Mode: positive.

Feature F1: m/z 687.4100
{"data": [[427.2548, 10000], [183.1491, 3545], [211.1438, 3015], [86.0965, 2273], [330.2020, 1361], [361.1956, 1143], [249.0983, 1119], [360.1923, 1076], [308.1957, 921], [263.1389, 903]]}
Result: By mass alone: 86.0965 C5H12N+. Possible markers: 86.0965 (leucine or isoleucine immonium). Observed at 2.7 min.

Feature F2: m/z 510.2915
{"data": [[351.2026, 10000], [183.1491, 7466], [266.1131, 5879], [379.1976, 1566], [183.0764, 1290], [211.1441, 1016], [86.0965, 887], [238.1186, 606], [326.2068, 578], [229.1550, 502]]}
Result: Tentative composition C24H40N5O7+. Estimated probability 0.66. Observed at 2.7 min.

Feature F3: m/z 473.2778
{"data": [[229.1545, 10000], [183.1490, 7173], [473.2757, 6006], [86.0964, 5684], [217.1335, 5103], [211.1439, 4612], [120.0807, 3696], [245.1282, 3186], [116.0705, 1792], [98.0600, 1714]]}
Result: Tentative composition C25H37N4O5+. A better scan would help confirm this. Estimated probability 0.73. Observed at 2.7 min.
Candidates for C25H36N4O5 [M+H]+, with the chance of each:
  CCC(C)C(NC(=O)C1CCCN1C(=O)C(Cc1ccccc1)NC(=O)C1CCCN1)C(=O)O (in silico), p=12%
  something else, p=88%

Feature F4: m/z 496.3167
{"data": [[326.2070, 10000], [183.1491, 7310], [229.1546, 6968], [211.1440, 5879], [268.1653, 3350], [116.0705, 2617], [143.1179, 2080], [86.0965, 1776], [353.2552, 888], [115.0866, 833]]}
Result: By mass alone: 143.1179 C7H15N2O+, 116.0705 C5H10NO2+, 115.0866 C5H11N2O+, 86.0965 C5H12N+. Possible markers: 86.0965 (leucine or isoleucine immonium). Formula candidates: C29H42N3O4+ 0.24. Observed at 2.7 min.

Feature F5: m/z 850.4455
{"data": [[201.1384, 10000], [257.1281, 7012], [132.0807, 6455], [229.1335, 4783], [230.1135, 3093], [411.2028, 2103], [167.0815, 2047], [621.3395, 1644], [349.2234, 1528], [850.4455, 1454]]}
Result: Main product ions: 257.1281 C15H17N2O2+, 229.1335 C14H17N2O+, 201.1384 C13H17N2+, 132.0807 C9H10N+. Tentative composition C42H60N9O10+. Estimated probability 0.59. Observed at 2.7 min.

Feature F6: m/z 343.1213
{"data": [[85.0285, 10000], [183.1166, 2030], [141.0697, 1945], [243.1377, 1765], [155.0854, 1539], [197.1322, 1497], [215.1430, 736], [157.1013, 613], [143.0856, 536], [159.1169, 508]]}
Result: By mass alone: 157.1013 C12H13+, 155.0854 C12H11+, 143.0856 C11H11+, 141.0697 C11H9+, 85.0285 C4H5O2+. Formula candidates: C16H23O6S+ 0.30. Observed at 2.7 min.

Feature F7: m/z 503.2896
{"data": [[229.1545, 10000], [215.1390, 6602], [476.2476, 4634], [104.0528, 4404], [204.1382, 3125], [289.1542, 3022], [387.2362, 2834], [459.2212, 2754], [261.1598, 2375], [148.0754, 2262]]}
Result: Unassigned. Observed at 2.7 min.

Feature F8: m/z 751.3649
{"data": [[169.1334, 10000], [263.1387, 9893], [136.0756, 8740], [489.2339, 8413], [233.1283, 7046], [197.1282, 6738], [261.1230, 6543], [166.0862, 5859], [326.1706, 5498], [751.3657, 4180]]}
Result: Main product ions: 263.1387 C14H19N2O3+, 169.1334 C9H17N2O+, 136.0756 C8H10NO+. [M+H]+ of C38H50N6O10; probably CC(C)C(NC(=O)C1CCCN1C(=O)C(N)Cc1ccc(O)cc1)C(=O)NC(CCC(=O)O)C(=O)N1CCCC1C(=O)NC(Cc1ccccc1)C(=O)O or a near isomer. Class: Carboxylic acids and derivatives. Estimated probability 0.79. Observed at 2.7 min.
Candidates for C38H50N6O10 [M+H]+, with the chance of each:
  CC(C)C(NC(=O)C1CCCN1C(=O)C(N)Cc1ccc(O)cc1)C(=O)NC(CCC(=O)O)C(=O)N1CCCC1C(=O)NC(Cc1ccccc1)C(=O)O, p=79%
  something else, p=21%

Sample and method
Organism or sample type: Pseudomonas
MS platform: Q Exactive
Study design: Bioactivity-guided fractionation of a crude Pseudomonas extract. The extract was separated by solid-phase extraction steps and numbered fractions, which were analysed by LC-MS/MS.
Study: Fractions Pseudomonas
Tags: Bioactivity guided fractionation
